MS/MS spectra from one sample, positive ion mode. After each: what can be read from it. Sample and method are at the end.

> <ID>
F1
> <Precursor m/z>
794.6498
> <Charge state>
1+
60.0814 : 78 "C3H10N+"; 73.0290 : 58 "C3H5O2+"; 86.0968 : 67 "C5H12N+"; 104.1072 : 999 "C5H14NO+"; 132.1018 : 210 "C6H14NO2+";
178.1069 : 31; 221.0598 : 20; 794.6495 : 459 "precursor"
Result: Best ion formula, uncertain: C47H88NO8+. Estimated probability 0.67. Retention time: 375 s.

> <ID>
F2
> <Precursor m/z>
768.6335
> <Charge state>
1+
60.0814 : 85 "C3H10N+"; 73.0289 : 81 "C3H5O2+"; 74.0969 : 23; 86.0966 : 55 "C5H12N+"; 104.1072 : 999 "C5H14NO+";
132.1018 : 245 "C6H14NO2+"; 178.1078 : 39; 303.3281 : 26; 768.6339 : 506 "precursor"
Result: Best ion formula, uncertain: C45H86NO8+. Retention time: 376 s.

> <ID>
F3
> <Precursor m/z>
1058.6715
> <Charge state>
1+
267.1676 : 32 "C12H24N2NaO3+"; 320.2302 : 154; 334.2458 : 27; 348.2254 : 16 "C17H31N3NaO3+"; 365.2516 : 62;
366.2358 : 31; 368.1786 : 23; 374.2296 : 35; 375.2728 : 27 "C19H36N4NaO2+"; 391.2671 : 235;
405.2827 : 36; 463.2518 : 72; 481.2625 : 157; 495.2779 : 23; 572.4028 : 40;
594.3459 : 92; 608.3637 : 16; 618.4077 : 16; 671.4708 : 107; 707.4301 : 85;
716.4918 : 26; 721.4451 : 17; 742.5075 : 125; 814.4922 : 92; 832.5026 : 84;
945.5862 : 87 "C47H82N6NaO12+ loss of C6H11NO"; 986.6859 : 18 "C51H93N7NaO10+ loss of C2O3"; 1058.6697 : 999 "precursor"
Result: Ion C53H93N7NaO13+, likely [M+Na]+ of C53H93N7O13; structure open. Class: Peptidomimetics. Estimated probability 0.99. Retention time: 376 s.
Chance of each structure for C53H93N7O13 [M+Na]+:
- Surfactin C, CC(C)CCCCCCCCCC1CC(O)=NC(CCC(=O)O)C(O)=NC(CC(C)C)C(O)=NC(CC(C)C)C(O)=NC(C(C)C)C(O)=NC(CC(=O)O)C(O)=NC(CC(C)C)C(O)=NC(CC(C)C)C(=O)O1, p=30%
- CC(C)CCCCCCCCCCC1OC(=O)C(CC(C)C)NC(=O)C(CC(C)C)NC(=O)C(CC(=O)O)NC(=O)C(C(C)C)NC(=O)C(CC(C)C)NC(=O)C(CC(C)C)NC(=O)C(CCC(=O)O)NC1=O, p=10%
- CCCCCCCCCCCCC1CC(=O)NC(CCC(=O)O)C(=O)NC(CC(C)C)C(=O)NC(CC(C)C)C(=O)NC(C(C)C)C(=O)NC(CC(=O)O)C(=O)NC(CC(C)C)C(=O)NC(CC(C)C)C(=O)O1, p=10%
- CCC(C)CCCCCCCCC1CC(O)=NC(CCC(=O)O)C(O)=NC(CC(C)C)C(O)=NC(CC(C)C)C(O)=NC(C(C)C)C(O)=NC(CC(=O)O)C(O)=NC(CC(C)C)C(O)=NC(CC(C)C)C(=O)O1, p=6%
- CCC(C)CCCCCCCCC1CC(=O)NC(CCC(=O)O)C(=O)NC(CC(C)C)C(=O)NC(CC(C)C)C(=O)NC(C(C)C)C(=O)NC(CC(=O)O)C(=O)NC(CC(C)C)C(=O)NC(C(C)CC)C(=O)O1, p=6%
- other, p=38%

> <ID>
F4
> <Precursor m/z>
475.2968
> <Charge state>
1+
57.0705 : 292 "C4H9+"; 251.0464 : 999 "C12H12O4P+"; 307.1088 : 715 "C16H20O4P+ loss of C12H24"; 363.1712 : 775 "C20H28O4P+ loss of C8H16"; 363.2245 : 21;
419.2356 : 27
Result: [M+H]+ of C28H43O4P; best candidate, uncertain: bis(2,4-ditert-butylphenyl) hydrogen phosphate, CC(C)(C)c1ccc(OP(=O)(O)Oc2ccc(C(C)(C)C)cc2C(C)(C)C)c(C(C)(C)C)c1. Class: Organic phosphoric acids and derivatives. Estimated probability 0.58. Retention time: 377 s.
Chance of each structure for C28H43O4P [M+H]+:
- bis(2,4-ditert-butylphenyl) hydrogen phosphate, CC(C)(C)c1ccc(OP(=O)(O)Oc2ccc(C(C)(C)C)cc2C(C)(C)C)c(C(C)(C)C)c1, p=58%
- other, p=42%

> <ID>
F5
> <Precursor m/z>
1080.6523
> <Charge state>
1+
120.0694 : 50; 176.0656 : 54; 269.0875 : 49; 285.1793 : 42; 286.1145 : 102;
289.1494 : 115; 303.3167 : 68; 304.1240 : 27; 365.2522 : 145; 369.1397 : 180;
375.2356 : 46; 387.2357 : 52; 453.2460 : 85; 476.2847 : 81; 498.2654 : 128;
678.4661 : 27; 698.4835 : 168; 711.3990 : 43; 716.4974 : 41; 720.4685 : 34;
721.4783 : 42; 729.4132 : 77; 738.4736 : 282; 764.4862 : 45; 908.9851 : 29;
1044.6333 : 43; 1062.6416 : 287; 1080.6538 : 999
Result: Mass differences fit H2O to 1062.6416, 2 H2O to 1044.6333. No confident formula. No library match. Retention time: 377 s.

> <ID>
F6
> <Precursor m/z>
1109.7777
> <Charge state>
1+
84.0448 : 198 "C4H6NO+"; 86.0968 : 999 "C5H12N+"; 102.0552 : 149 "C4H8NO2+"; 130.0498 : 72 "C5H8NO3+"; 132.1018 : 52 "C6H14NO2+";
154.1587 : 59 "C10H20N+"; 170.1172 : 45 "C9H16NO2+"; 183.1126 : 63 "C9H15N2O2+"; 185.1646 : 74 "C10H21N2O+"; 199.1802 : 253 "C11H23N2O+";
201.1230 : 196 "C9H17N2O3+"; 213.1593 : 45 "C11H21N2O2+"; 227.1750 : 239 "C12H23N2O2+"; 229.1180 : 108 "C10H17N2O4+"; 240.2316 : 60 "C15H30NO+";
245.1856 : 64 "C12H25N2O3+"; 283.2010 : 48 "C15H27N2O3+"; 324.2527 : 43 "C19H34NO3+"; 328.1859 : 118 "C15H26N3O5+"; 342.2014 : 78;
352.2475 : 187 "C20H34NO4+"; 370.2581 : 174 "C20H36NO5+"; 395.2648 : 45; 441.2699 : 126; 465.3316 : 85 "C26H45N2O5+";
483.3421 : 108 "C26H47N2O6+"; 596.4270 : 70; 685.4481 : 139
Result: Ion C57H105N8O13+, likely [M+NH4]+ of C57H101N7O13; structure open. Class: Peptidomimetics. Estimated probability 0.89. Retention time: 378 s.

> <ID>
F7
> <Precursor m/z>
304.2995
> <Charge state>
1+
57.0704 : 62 "C4H9+"; 68.0048 : 21; 71.0860 : 37 "C5H11+"; 80.0500 : 402 "C5H6N+"; 90.9768 : 36;
91.0546 : 36 "C7H7+"; 304.2994 : 999 "precursor"
Result: [M]+ of C21H38N; a weak lead is Benzododecinium, CCCCCCCCCCCC[N+](C)(C)Cc1ccccc1 or something close to it. Estimated probability 0.66. Retention time: 381 s.
Chance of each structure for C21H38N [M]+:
- Benzododecinium, CCCCCCCCCCCC[N+](C)(C)Cc1ccccc1, p=66%
- Cetylpyridinium, CCCCCCCCCCCCCCCC[n+]1ccccc1, p=6%
- other, p=28%

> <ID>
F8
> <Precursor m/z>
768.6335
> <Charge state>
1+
60.0814 : 84 "C3H10N+"; 73.0289 : 72 "C3H5O2+"; 74.0970 : 25; 86.0969 : 65 "C5H12N+"; 104.1072 : 999 "C5H14NO+";
132.1019 : 220 "C6H14NO2+"; 178.1074 : 30; 303.3449 : 24; 768.6331 : 461 "precursor"
Result: Best ion formula, uncertain: C45H86NO8+. Retention time: 382 s.

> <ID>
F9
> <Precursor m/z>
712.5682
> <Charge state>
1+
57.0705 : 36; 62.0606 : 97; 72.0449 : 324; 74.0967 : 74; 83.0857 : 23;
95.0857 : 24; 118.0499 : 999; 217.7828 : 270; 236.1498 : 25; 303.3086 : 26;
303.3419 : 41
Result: Small ions: 118.0499 C4H8NO3+, 74.0967 C4H12N+, 72.0449 C3H6NO+. No confident formula. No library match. Retention time: 382 s.

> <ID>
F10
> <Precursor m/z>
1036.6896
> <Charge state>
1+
72.0813 : 123 "C4H10N+"; 84.0448 : 111 "C4H6NO+"; 86.0969 : 999 "C5H12N+"; 102.0552 : 146 "C4H8NO2+"; 130.0495 : 66 "C5H8NO3+";
132.1013 : 41 "C6H14NO2+"; 154.1589 : 57 "C10H20N+"; 170.1156 : 31; 183.1122 : 61 "C9H15N2O2+"; 185.1649 : 33;
199.1803 : 219 "C11H23N2O+"; 201.1229 : 153 "C9H17N2O3+"; 220.2470 : 149; 223.2044 : 32; 227.1755 : 201 "C12H23N2O2+";
229.1173 : 88; 240.2313 : 43; 245.1847 : 65; 283.1999 : 51; 328.1856 : 84;
342.2009 : 71; 352.2474 : 141; 370.2589 : 132 "C20H36NO5+"; 441.2678 : 111 "C16H37N6O8+"; 465.3297 : 40;
483.3394 : 73 "C21H47N4O8+"; 596.4231 : 40; 685.4437 : 61 "C39H61N2O8+"
Result: Ion C53H94N7O13+, likely [M+H]+ of C53H93N7O13; structure open. Class: Peptidomimetics. Estimated probability 0.99. Retention time: 383 s.
Chance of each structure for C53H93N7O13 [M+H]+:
- Surfactin C, CC(C)CCCCCCCCCC1CC(O)=NC(CCC(=O)O)C(O)=NC(CC(C)C)C(O)=NC(CC(C)C)C(O)=NC(C(C)C)C(O)=NC(CC(=O)O)C(O)=NC(CC(C)C)C(O)=NC(CC(C)C)C(=O)O1, p=30%
- CCCCCCCCCCCCC1CC(=O)NC(CCC(=O)O)C(=O)NC(CC(C)C)C(=O)NC(CC(C)C)C(=O)NC(C(C)C)C(=O)NC(CC(=O)O)C(=O)NC(CC(C)C)C(=O)NC(CC(C)C)C(=O)O1, p=15%
- CC(C)CCCCCCCCCCC1OC(=O)C(CC(C)C)NC(=O)C(CC(C)C)NC(=O)C(CC(=O)O)NC(=O)C(C(C)C)NC(=O)C(CC(C)C)NC(=O)C(CC(C)C)NC(=O)C(CCC(=O)O)NC1=O, p=7%
- CCC(C)CCCCCCCCC1CC(O)=NC(CCC(=O)O)C(O)=NC(CC(C)C)C(O)=NC(CC(C)C)C(O)=NC(C(C)C)C(O)=NC(CC(=O)O)C(O)=NC(CC(C)C)C(O)=NC(CC(C)C)C(=O)O1, p=6%
- CCC(C)CCCCCCCCC1CC(=O)NC(CCC(=O)O)C(=O)NC(CC(C)C)C(=O)NC(CC(C)C)C(=O)NC(C(C)C)C(=O)NC(CC(=O)O)C(=O)NC(CC(C)C)C(=O)NC(C(C)CC)C(=O)O1, p=5%
- other, p=37%

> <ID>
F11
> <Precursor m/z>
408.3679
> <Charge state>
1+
57.0704 : 96 "C4H9+"; 66.9384 : 42; 66.9425 : 49; 74.0969 : 999; 89.0598 : 170;
89.0654 : 40; 133.0854 : 59; 195.1221 : 56 "C8H19O5+"; 204.8923 : 42; 220.0219 : 233;
303.3162 : 41; 392.7288 : 50
Result: Ion formula C22H50NO5+; adduct and structure open. Class: Organooxygen compounds. This scan alone may not settle the call. Estimated probability 0.95. Retention time: 385 s.

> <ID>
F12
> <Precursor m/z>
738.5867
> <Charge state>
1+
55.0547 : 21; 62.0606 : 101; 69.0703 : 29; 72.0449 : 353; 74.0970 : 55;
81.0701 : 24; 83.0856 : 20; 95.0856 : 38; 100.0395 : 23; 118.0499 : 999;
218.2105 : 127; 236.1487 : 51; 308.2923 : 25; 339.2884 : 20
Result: Candidate ion formulas, none certain: C43H80NO8+ (score 0.78, explains 72%). The first would be C43H79NO8 as [M+H]+. Under C43H80NO8+: fragments: 236.1487 C10H22NO5+, 118.0499 C4H8NO3+, 74.0970 C4H12N+, 72.0449 C3H6NO+, 62.0606 C2H8NO+. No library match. Retention time: 385 s.

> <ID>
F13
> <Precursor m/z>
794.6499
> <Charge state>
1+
60.0813 : 88 "C3H10N+"; 73.0289 : 67 "C3H5O2+"; 86.0969 : 52 "C5H12N+"; 104.1072 : 999 "C5H14NO+"; 132.1018 : 223 "C6H14NO2+";
178.1072 : 42 "C7H16NO4+"; 794.6492 : 439 "precursor"
Result: Best ion formula, uncertain: C47H88NO8+. Estimated probability 0.67. Retention time: 386 s.

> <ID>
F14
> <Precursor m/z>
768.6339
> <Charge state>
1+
60.0813 : 57 "C3H10N+"; 73.0288 : 66 "C3H5O2+"; 74.0969 : 52 "C4H12N+"; 86.0970 : 65 "C5H12N+"; 104.1072 : 999 "C5H14NO+";
132.1019 : 217 "C6H14NO2+"; 178.1077 : 35; 217.8238 : 125; 217.8507 : 65; 303.3283 : 27;
768.6335 : 455 "precursor"
Result: Best ion formula, uncertain: C45H86NO8+. Retention time: 387 s.

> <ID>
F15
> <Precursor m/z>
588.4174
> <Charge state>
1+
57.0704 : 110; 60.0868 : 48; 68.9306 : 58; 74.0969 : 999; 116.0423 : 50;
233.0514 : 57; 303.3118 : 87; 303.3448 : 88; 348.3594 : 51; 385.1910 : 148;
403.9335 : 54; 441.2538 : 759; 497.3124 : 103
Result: Small ions: 74.0969 C4H12N+, 57.0704 C4H9+. No confident formula. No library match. Retention time: 387 s.

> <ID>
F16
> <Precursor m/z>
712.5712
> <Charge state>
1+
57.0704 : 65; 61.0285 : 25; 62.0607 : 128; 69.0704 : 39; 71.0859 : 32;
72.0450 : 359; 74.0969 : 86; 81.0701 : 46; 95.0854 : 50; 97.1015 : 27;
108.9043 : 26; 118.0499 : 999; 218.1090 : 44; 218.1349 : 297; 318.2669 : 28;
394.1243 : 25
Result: Small ions: 118.0499 C4H8NO3+, 95.0854 C7H11+, 74.0969 C4H12N+. No confident formula. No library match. Retention time: 387 s.

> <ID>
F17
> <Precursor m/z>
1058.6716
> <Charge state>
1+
219.1950 : 72 "C12H27O3+"; 267.1679 : 17 "C12H24N2NaO3+"; 303.3322 : 13; 320.2303 : 98 "C16H31N3NaO2+"; 347.2404 : 16 "C14H31N6O4+";
348.2282 : 13 "C19H30N3O3+"; 365.2516 : 45; 366.2340 : 17 "C14H32N5O6+"; 368.1800 : 19; 374.2312 : 28;
375.2742 : 17; 391.2674 : 167; 463.2524 : 62; 481.2630 : 125; 572.4058 : 30;
594.3463 : 87; 618.4092 : 14; 671.4703 : 69; 707.4305 : 80; 716.4934 : 17;
717.4762 : 13; 726.5203 : 12; 742.5076 : 99; 814.4920 : 82; 832.5014 : 71;
945.5841 : 87; 986.6966 : 11; 1058.6710 : 999 "precursor"
Result: Ion C53H93N7NaO13+, likely [M+Na]+ of C53H93N7O13; structure open. Estimated probability 0.99. Retention time: 388 s.
Chance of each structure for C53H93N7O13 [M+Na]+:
- Surfactin C, CC(C)CCCCCCCCCC1CC(O)=NC(CCC(=O)O)C(O)=NC(CC(C)C)C(O)=NC(CC(C)C)C(O)=NC(C(C)C)C(O)=NC(CC(=O)O)C(O)=NC(CC(C)C)C(O)=NC(CC(C)C)C(=O)O1, p=30%
- CC(C)CCCCCCCCCCC1OC(=O)C(CC(C)C)NC(=O)C(CC(C)C)NC(=O)C(CC(=O)O)NC(=O)C(C(C)C)NC(=O)C(CC(C)C)NC(=O)C(CC(C)C)NC(=O)C(CCC(=O)O)NC1=O, p=10%
- CCCCCCCCCCCCC1CC(=O)NC(CCC(=O)O)C(=O)NC(CC(C)C)C(=O)NC(CC(C)C)C(=O)NC(C(C)C)C(=O)NC(CC(=O)O)C(=O)NC(CC(C)C)C(=O)NC(CC(C)C)C(=O)O1, p=10%
- CCC(C)CCCCCCCCC1CC(O)=NC(CCC(=O)O)C(O)=NC(CC(C)C)C(O)=NC(CC(C)C)C(O)=NC(C(C)C)C(O)=NC(CC(=O)O)C(O)=NC(CC(C)C)C(O)=NC(CC(C)C)C(=O)O1, p=6%
- CCC(C)CCCCCCCCC1CC(=O)NC(CCC(=O)O)C(=O)NC(CC(C)C)C(=O)NC(CC(C)C)C(=O)NC(C(C)C)C(=O)NC(CC(=O)O)C(=O)NC(CC(C)C)C(=O)NC(C(C)CC)C(=O)O1, p=6%
- other, p=38%

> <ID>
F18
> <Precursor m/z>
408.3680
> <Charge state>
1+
57.0705 : 54 "C4H9+"; 74.0970 : 999; 89.0600 : 127; 133.0854 : 62; 233.9958 : 47;
303.3371 : 119
Result: Best ion formula, uncertain: C22H50NO5+. The call may need more than this one scan. Estimated probability 0.79. Retention time: 390 s.

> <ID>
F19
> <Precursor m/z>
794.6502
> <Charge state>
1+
60.0814 : 85 "C3H10N+"; 73.0289 : 57 "C3H5O2+"; 86.0969 : 56 "C5H12N+"; 104.1072 : 999 "C5H14NO+"; 132.1019 : 225 "C6H14NO2+";
178.1072 : 28; 794.6495 : 428 "precursor"
Result: Best ion formula, uncertain: C47H88NO8+. Estimated probability 0.67. Retention time: 391 s.

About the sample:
Species: Bacillus subtilis
Acquired on: Q Exactive HF
Preparation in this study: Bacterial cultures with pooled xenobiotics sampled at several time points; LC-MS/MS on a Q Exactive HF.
Time: time point 0
Method: Q Exactive HF
Data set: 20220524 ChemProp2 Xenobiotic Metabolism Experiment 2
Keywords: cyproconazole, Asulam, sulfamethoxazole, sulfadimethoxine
